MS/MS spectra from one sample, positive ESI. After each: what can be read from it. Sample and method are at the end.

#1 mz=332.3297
moz = 332.3297; height = 1000; ion = precursor / moz = 119.0851; height = 523; ion = C9H11+ / moz = 212.2361; height = 125; ion = C14H30N+ / moz = 240.2674; height = 43; ion = C16H34N+ loss of C7H8 / moz = 91.0540; height = 26; ion = C7H7+ / moz = 290.2467; height = 19 / moz = 214.2520; height = 18 / moz = 136.1117; height = 6 / moz = 98.9837; height = 6
-> [M]+ of C23H42N; a weak lead is dodecyl-[(4-ethylphenyl)methyl]-dimethylazanium, CCCCCCCCCCCC[N+](C)(C)Cc1ccc(CC)cc1 or something close to it. Likely class: Benzene and substituted derivatives. Confidence 0.52. Elutes at 15.6 min.
Candidates for C23H42N [M]+, with the chance of each: dodecyl-[(4-ethylphenyl)methyl]-dimethylazanium, CCCCCCCCCCCC[N+](C)(C)Cc1ccc(CC)cc1 0.42; something else 0.58

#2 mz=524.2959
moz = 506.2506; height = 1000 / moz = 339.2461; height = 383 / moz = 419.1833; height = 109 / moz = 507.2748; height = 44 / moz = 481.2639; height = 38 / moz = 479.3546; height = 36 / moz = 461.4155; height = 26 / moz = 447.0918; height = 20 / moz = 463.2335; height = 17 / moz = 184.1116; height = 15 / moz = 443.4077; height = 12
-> The ion is C24H47NO9P+. This scan alone may not settle the call. Some main peaks are unassigned, so the spectrum may be mixed. Elutes at 15.1 min.

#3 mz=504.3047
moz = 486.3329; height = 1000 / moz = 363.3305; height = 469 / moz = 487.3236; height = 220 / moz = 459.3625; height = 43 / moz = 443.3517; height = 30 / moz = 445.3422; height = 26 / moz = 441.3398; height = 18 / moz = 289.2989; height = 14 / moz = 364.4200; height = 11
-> Tentative composition C25H47NO7P+. This scan alone may not settle the call. Some main peaks are unassigned, so the spectrum may be mixed. Elutes at 15.6 min.

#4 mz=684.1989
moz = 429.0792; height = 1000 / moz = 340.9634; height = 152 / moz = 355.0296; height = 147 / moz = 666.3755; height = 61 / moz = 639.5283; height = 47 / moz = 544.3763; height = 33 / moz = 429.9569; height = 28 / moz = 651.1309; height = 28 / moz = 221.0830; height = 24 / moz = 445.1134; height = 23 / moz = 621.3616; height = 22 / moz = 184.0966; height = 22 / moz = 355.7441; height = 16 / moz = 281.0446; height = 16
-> Reads as siloxane background ion. This scan alone may not settle the call. Confidence 0.93. Elutes at 15.5 min.

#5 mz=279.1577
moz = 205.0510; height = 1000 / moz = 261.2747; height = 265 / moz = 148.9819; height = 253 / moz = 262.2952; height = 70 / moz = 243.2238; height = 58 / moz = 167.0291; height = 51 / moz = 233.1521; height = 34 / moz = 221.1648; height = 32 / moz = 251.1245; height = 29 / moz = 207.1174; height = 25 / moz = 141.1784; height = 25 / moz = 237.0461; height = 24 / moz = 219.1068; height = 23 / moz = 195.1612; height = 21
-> The ion is C16H23O4+. This scan alone may not settle the call. Some main peaks are unassigned, so the spectrum may be mixed. Elutes at 15.2 min.

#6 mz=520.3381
moz = 184.0724; height = 1000; ion = C5H15NO4P+ / moz = 104.1066; height = 459; ion = C5H14NO+ / moz = 520.3366; height = 136; ion = precursor / moz = 502.3267; height = 80; ion = C26H49NO6P+ loss of H2O / moz = 146.9811; height = 58 / moz = 460.2495; height = 29 / moz = 314.2757; height = 25 / moz = 258.1090; height = 22 / moz = 337.2719; height = 20 / moz = 461.2528; height = 15 / moz = 124.9993; height = 12 / moz = 313.2722; height = 11
-> C26H51NO7P+; most likely C26H50NO7P as [M+H]+. No structure assigned. Likely class: Glycerophospholipids. Confidence 0.96. Elutes at 14.7 min.

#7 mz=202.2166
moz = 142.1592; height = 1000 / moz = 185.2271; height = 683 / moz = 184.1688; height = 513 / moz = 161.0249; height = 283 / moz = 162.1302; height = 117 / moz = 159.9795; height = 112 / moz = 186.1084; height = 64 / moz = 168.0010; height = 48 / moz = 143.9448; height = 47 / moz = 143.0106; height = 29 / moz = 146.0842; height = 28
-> Tentative composition C12H28NO+. This scan alone may not settle the call. Some main peaks are unassigned, so the spectrum may be mixed. Elutes at 15.3 min.

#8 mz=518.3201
moz = 459.2460; height = 1000; ion = C21H41NaO7P+ loss of C3H9N / moz = 146.9811; height = 725; ion = C2H5NaO4P+ / moz = 313.2723; height = 424; ion = C19H37O3+ / moz = 518.3194; height = 309; ion = precursor / moz = 335.2544; height = 28 / moz = 104.1064; height = 20
-> C24H50NNaO7P+; most likely C24H50NO7P as [M+Na]+. No structure assigned. Likely class: Glycerophospholipids. Confidence 1.00. Elutes at 14.7 min.

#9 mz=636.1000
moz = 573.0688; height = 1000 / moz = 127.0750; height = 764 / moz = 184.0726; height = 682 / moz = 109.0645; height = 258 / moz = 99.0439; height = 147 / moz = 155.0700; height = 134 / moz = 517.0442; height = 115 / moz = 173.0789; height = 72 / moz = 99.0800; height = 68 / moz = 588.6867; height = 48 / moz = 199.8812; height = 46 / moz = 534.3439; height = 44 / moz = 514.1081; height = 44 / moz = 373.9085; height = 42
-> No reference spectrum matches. Formula: undetermined. Fragments with one fitting formula: 155.0700 C8H11O3+, 99.0439 C5H7O2+. Elutes at 15.5 min.

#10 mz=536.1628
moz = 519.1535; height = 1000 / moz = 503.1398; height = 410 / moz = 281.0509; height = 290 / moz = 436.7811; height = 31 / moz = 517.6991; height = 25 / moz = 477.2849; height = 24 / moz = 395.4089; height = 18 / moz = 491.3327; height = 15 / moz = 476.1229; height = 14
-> Reads as siloxane background ion. This scan alone may not settle the call. Confidence 0.93. Elutes at 15.0 min.

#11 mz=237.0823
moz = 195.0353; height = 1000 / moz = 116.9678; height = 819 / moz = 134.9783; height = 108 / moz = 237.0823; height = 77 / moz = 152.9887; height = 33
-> Probably not a sample metabolite as such: calcium adduct ion, CaC8H21O3S+. Confidence 0.93. Elutes at 14.6 min.

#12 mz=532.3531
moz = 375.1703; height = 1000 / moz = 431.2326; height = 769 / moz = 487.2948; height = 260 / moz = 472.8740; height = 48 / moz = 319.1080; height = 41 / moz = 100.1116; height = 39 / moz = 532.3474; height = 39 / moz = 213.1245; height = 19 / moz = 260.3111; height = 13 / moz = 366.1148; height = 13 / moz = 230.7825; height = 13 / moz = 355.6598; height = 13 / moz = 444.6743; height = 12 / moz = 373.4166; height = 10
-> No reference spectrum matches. Ranked ion formulas (unconfirmed): C31H51NO4P+ (score 0.08, explains 75%). Precursor loses C2H7N to 487.2948. Elutes at 15.0 min.

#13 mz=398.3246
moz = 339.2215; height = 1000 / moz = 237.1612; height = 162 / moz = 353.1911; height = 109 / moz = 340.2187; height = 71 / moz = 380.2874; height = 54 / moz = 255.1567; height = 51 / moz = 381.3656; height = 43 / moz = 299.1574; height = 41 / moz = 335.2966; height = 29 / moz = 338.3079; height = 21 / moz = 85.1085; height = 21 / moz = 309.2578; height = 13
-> The ion is C23H44NO4+. This scan alone may not settle the call. Some main peaks are unassigned, so the spectrum may be mixed. Elutes at 15.4 min.

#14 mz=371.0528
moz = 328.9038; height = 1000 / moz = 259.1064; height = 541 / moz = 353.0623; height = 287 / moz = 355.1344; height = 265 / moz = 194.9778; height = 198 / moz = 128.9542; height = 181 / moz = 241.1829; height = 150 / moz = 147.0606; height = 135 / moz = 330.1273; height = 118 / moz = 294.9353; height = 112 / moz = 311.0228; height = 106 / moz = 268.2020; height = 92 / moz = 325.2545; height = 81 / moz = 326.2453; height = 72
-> Reads as metal adduct ion. This scan alone may not settle the call. Confidence 0.74. Elutes at 15.6 min.

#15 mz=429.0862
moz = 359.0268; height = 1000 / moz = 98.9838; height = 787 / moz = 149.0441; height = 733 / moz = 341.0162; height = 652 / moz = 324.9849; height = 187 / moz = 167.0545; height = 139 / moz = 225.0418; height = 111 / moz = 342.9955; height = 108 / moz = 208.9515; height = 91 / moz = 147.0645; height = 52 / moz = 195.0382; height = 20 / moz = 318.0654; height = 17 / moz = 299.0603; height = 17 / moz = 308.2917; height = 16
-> Reads as siloxane background ion. Confidence 0.95. Elutes at 14.9 min.

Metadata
Organism or sample type: Mus musculus
MS platform: LTQ Orbitrap Velos Pro
Method: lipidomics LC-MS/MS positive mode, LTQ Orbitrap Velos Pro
Material: lung
Time: 2 days
Project: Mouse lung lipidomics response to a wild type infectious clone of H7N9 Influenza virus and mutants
